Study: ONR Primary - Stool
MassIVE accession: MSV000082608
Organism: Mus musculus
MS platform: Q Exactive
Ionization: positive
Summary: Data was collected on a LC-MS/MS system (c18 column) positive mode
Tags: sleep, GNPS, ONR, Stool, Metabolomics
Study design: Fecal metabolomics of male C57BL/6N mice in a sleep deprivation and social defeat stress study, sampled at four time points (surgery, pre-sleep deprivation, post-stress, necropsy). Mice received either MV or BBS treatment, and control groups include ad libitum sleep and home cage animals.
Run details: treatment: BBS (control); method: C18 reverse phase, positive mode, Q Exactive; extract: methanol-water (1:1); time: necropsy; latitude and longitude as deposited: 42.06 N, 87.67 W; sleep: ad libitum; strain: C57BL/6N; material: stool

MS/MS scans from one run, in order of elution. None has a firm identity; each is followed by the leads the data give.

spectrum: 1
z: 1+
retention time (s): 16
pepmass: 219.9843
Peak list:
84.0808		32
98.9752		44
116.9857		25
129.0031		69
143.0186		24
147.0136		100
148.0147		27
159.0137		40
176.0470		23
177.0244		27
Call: No confident match or formula.

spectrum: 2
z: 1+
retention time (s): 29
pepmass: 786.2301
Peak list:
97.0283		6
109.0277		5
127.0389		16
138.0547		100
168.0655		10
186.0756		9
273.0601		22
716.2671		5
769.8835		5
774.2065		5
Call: Fragments with one fitting formula: 168.0655 C8H10NO3+, 138.0547 C7H8NO2+, 127.0389 C6H7O3+, 97.0283 C5H5O2+.

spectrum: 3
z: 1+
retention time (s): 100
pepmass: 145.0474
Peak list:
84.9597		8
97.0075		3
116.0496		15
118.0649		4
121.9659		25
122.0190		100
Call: Tentative composition C9H6NO+. What was isolated is the M+1 isotope of that ion.

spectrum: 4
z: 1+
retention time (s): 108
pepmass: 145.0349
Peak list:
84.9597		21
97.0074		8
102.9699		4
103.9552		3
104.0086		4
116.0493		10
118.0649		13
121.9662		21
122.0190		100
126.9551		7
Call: No annotation.

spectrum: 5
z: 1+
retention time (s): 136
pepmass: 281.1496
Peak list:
58.9556		4
84.0809		7 [C5H10N+]
86.0965		6 [C5H12N+]
118.8909		4
147.0468		4
147.0916		23 [C9H11N2+]
243.7329		5
247.0063		5
262.1430		7
281.1493		100 [C14H21N2O4+ (precursor)]
Call: Tentative composition C14H21N2O4+. This spectrum alone may not be enough to confirm it.
Ranked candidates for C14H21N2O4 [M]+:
  C[N+](C)(C)CC(=O)NC(Cc1ccc(O)cc1)C(=O)O (0.35)
  something else (0.65)

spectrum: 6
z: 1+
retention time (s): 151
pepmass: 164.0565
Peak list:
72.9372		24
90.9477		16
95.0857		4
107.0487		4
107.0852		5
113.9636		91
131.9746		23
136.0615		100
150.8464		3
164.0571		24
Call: Tentative composition C6H6N5O+. Much of the strong signal is not assigned to this ion.

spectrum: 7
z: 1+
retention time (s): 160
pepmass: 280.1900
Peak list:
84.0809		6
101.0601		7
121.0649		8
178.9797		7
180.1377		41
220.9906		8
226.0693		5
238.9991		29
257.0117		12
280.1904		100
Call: Ion C16H26NO3+, likely [M+H]+ of C16H25NO3; structure open.

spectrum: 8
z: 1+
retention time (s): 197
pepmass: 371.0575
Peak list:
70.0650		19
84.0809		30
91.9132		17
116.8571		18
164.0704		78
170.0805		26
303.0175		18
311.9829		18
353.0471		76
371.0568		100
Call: Mass differences fit H2O to 353.0471. Fragments with one fitting formula: 84.0809 C5H10N+, 70.0650 C4H8N+. Possible markers: 84.0809 (lysine or pipecolate immonium), 70.0650 (proline immonium). Tentative formulas, best first: C10H15N2O13+, score 0.18.

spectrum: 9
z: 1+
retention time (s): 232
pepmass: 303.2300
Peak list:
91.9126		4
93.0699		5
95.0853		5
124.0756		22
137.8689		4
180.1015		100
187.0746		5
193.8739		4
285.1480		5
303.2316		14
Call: Tentative composition C20H31O2+. A better scan would help confirm this. Much of the strong signal is not assigned to this ion.

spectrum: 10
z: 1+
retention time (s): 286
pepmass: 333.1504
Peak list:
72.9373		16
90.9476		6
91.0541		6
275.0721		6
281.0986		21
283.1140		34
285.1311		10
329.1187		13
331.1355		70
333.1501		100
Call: Fragments with one fitting formula: 91.0541 C7H7+. Tentative formulas, best first: C19H25O3S+, score 0.26.

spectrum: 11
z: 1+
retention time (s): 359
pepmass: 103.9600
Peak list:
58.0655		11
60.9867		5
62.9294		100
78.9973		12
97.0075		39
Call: Likely inorganic or metal-containing ion.

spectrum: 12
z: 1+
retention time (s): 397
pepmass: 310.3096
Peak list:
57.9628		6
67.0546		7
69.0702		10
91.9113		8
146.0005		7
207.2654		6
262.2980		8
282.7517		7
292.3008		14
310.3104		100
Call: The ion is C20H40NO+.

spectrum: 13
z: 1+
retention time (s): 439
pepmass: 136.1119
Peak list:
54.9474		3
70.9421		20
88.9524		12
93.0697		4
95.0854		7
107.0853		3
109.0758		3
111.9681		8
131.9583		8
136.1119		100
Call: Tentative composition C9H14N+.

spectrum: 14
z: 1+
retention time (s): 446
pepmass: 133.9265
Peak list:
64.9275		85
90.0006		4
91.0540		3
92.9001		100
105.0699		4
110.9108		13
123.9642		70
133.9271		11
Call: Likely inorganic or metal-containing ion.

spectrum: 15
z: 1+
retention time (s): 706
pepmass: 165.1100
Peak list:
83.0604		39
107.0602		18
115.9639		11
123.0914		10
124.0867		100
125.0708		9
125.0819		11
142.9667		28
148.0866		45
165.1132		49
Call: Fragments with one fitting formula: 83.0604 C4H7N2+.

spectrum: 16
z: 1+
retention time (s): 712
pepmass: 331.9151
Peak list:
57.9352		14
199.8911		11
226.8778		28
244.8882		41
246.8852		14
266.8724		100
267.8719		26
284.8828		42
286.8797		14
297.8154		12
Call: Likely inorganic or metal-containing ion.

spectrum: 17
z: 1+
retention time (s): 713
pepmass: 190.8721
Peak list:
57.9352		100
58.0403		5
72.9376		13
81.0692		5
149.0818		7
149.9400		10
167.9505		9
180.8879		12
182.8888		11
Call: Likely inorganic or metal-containing ion.

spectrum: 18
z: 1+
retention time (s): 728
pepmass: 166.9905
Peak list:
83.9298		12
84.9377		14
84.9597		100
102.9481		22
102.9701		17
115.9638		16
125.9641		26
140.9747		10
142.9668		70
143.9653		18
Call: Likely inorganic or metal-containing ion.
